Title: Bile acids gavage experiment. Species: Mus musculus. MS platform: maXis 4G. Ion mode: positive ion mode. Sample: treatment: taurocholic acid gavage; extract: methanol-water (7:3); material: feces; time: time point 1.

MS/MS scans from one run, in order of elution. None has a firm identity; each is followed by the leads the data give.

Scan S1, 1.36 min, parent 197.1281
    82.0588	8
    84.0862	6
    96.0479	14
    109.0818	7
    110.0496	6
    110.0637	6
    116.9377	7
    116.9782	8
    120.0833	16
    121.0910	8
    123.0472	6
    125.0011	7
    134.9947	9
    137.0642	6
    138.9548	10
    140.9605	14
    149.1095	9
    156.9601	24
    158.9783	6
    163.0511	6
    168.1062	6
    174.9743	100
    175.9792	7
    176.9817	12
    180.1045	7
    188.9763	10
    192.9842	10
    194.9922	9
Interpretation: Best ion formula, uncertain: C10H17N2O2+. This spectrum alone may not be enough to confirm it. Some main peaks are unassigned, so the spectrum may be mixed.

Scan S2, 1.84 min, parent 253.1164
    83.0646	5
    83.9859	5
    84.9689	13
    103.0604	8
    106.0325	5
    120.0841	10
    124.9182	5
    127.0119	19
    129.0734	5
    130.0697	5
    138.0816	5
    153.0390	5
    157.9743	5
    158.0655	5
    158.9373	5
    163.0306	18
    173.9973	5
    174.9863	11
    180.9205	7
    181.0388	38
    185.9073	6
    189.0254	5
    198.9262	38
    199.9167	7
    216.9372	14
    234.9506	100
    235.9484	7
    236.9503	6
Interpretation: The ion is C12H17N2O4+. This scan alone may not settle the call. Some main peaks are unassigned, so the spectrum may be mixed.

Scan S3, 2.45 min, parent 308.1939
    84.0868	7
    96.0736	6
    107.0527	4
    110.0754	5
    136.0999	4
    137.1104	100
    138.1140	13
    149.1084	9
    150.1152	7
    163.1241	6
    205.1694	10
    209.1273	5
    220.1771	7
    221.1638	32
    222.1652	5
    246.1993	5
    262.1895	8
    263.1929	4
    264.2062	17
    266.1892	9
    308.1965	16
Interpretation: Best ion formula, uncertain: C16H26N3O3+. This scan alone may not settle the call. Some main peaks are unassigned, so the spectrum may be mixed.

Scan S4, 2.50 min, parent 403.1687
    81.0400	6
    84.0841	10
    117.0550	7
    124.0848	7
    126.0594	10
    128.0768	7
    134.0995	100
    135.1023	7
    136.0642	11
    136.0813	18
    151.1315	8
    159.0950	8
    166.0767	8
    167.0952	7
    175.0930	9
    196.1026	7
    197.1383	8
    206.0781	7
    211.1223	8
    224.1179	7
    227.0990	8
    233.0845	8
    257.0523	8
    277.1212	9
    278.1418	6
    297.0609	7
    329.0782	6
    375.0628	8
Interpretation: Low-mass fragments fit 117.0550 C5H9O3+.

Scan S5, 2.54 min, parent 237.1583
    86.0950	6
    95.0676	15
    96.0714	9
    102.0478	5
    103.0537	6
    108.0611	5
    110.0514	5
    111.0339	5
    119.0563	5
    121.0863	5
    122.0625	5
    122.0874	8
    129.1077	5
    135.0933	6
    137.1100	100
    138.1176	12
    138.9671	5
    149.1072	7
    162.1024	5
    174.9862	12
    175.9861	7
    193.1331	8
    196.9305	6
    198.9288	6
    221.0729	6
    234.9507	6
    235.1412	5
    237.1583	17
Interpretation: Best ion formula, uncertain: C13H21N2O2+. Some main peaks are unassigned, so the spectrum may be mixed.

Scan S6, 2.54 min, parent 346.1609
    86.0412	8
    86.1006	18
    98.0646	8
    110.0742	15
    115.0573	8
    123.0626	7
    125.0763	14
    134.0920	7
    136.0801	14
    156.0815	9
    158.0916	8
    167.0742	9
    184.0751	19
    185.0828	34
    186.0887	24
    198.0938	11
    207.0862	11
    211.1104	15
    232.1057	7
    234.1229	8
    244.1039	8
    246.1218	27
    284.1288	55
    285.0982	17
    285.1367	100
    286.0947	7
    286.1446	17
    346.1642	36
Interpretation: Low-mass fragments fit 156.0815 C11H10N+.

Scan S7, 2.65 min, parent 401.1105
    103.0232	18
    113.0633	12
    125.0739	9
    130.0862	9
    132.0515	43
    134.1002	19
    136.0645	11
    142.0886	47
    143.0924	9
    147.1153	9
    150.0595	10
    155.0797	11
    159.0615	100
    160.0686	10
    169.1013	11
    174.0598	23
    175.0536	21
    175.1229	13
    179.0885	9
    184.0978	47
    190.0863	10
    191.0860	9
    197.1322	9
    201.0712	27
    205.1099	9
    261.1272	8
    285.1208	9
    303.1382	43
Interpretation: Best ion formula, uncertain: C13H26N2O8PS+.

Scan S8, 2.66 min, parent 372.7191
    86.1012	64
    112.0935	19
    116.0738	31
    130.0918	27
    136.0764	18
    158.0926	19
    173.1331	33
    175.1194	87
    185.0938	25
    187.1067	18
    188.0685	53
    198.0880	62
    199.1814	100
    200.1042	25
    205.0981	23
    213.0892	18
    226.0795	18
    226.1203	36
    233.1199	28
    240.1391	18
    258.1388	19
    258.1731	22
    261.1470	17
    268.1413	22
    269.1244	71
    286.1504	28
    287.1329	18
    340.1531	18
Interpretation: Low-mass fragments fit 136.0764 C8H10NO+. Commonly read as 136.0764 (tyrosine immonium), though other structures fit.
